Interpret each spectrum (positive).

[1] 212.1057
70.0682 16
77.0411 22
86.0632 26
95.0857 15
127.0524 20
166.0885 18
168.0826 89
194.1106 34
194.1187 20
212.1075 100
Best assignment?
Small ions: 95.0857 C7H11+. RT 5.3 min.

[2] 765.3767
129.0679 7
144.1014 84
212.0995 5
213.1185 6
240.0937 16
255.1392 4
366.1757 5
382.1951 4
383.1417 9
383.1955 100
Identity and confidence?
C34H53N8O12+; most likely C17H26N4O6 as [2M+H]+. No structure assigned. This ion alone may not settle the call. RT 5.3 min.

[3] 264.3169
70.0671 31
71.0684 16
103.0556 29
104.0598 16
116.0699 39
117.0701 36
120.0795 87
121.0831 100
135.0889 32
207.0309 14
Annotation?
No annotation. RT 5.3 min.

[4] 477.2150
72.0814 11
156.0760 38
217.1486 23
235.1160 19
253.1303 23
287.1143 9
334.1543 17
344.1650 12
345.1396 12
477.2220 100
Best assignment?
Small ions: 72.0814 C4H10N+. RT 5.3 min.

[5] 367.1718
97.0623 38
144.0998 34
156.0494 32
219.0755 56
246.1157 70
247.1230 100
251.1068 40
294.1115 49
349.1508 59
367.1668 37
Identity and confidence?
No confident match or formula. RT 5.3 min.

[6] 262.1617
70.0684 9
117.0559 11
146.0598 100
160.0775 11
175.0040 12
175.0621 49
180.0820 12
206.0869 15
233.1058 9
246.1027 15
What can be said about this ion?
No confident match or formula. RT 5.3 min.

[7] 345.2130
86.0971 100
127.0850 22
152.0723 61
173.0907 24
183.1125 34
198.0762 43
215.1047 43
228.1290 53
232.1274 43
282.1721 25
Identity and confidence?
Assigned ions: 198.0762 C9H12NO4+, 183.1125 C9H15N2O2+, 86.0971 C5H12N+. [M+H]+ of C15H28N4O5; a weak lead is Ile-Asn-Val, CCC(C)C(N)C(=O)NC(CC(N)=O)C(=O)NC(C(=O)O)C(C)C or something close to it. RT 5.2 min.
Ranked candidates for C15H28N4O5 [M+H]+: Ile-Asn-Val, CCC(C)C(N)C(=O)NC(CC(N)=O)C(=O)NC(C(=O)O)C(C)C (38%); Leu-Asn-Val, CC(C)CC(N)C(=O)NC(CC(N)=O)C(=O)NC(C(=O)O)C(C)C (7%); not listed (55%)

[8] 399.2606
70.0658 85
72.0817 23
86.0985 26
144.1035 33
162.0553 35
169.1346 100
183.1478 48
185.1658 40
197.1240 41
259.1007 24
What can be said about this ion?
Small ions: 169.1346 C9H17N2O+, 72.0817 C4H10N+, 70.0658 C4H8N+. Commonly read as 70.0658 (proline immonium), though other structures fit. RT 5.2 min.

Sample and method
Source given for the study: vinegar
MS platform: Agilent 5977B,  TripleTOF5600
Material: commercial vinegar
Data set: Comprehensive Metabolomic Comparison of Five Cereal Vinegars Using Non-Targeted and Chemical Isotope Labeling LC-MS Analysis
